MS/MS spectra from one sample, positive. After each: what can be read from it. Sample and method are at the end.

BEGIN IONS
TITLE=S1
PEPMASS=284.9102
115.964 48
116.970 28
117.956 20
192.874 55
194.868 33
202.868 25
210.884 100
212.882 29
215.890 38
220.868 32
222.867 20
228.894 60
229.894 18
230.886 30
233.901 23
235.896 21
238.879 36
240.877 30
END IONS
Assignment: Likely inorganic or metal-containing ion. Estimated probability 0.80. Retention 822 s.

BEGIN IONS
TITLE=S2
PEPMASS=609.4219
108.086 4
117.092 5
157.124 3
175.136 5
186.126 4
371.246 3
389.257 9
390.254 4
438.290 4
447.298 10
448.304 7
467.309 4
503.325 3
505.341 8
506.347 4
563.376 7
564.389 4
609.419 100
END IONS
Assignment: Neutral losses: C2H6O to 563.376. Fragments with one fitting formula: 117.092 C6H13O2+. Formula: undetermined. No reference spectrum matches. Retention 609 s.

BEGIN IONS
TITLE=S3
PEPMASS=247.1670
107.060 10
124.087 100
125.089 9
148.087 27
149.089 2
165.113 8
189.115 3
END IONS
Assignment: Ion formula probably C12H19N6+. Estimated probability 0.74. Retention 841 s.
Annotated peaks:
  m/z 107.060 C6H7N2+
  m/z 124.087 C6H10N3+
  m/z 148.087 C8H10N3+ (C4H9N3 lost)
  m/z 165.113 C8H13N4+ (C4H6N2 lost)

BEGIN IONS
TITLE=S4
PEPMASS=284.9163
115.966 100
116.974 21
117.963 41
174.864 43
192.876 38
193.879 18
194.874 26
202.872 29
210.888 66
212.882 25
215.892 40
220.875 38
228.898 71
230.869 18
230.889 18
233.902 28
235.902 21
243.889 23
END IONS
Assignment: Likely inorganic or metal-containing ion. A better scan would help confirm this. Estimated probability 0.77. Retention 778 s.

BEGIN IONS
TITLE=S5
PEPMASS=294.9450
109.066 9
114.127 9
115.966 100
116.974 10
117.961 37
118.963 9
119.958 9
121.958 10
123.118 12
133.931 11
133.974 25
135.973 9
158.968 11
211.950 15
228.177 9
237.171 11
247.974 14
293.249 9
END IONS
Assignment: Formula: undetermined. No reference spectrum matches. Retention 757 s.

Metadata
Organism or sample type: Mus musculus
MS platform: maXis
Sample: treatment stage: Treatment; time: day of treatment: d3; treatment: drinking water only (control); method: C18 reverse phase, positive ESI LC-MS/MS; material: feces
MassIVE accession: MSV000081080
